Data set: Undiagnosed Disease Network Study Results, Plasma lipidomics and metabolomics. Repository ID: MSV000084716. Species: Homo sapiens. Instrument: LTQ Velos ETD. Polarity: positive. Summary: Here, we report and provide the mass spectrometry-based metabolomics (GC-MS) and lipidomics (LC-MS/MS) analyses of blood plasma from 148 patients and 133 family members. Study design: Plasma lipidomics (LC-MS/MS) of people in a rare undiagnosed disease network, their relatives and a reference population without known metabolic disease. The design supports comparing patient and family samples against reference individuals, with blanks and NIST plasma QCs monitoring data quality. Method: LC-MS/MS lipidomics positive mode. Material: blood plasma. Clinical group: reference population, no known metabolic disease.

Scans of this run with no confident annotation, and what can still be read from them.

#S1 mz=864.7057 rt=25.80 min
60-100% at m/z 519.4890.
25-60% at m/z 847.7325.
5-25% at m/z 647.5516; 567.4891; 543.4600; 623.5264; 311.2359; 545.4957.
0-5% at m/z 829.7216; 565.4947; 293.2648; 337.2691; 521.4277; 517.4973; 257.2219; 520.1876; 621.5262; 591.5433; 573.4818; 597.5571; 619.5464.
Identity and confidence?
Best ion formula, uncertain: C55H94NO6+. A better scan would help confirm this.

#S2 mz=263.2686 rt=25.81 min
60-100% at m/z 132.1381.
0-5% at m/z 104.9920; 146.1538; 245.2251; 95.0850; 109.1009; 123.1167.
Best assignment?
Best ion formula, uncertain: C14H35N2O2+. (p = 0.74).
Fragment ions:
  132.1381 C7H18NO+

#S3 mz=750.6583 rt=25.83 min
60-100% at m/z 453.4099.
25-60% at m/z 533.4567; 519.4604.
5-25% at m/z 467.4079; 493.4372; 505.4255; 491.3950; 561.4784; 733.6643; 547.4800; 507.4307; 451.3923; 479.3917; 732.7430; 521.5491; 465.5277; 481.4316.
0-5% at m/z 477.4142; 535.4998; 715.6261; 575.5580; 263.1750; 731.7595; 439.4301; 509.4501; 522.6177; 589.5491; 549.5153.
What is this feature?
Best ion formula, uncertain: C46H88NO6+.
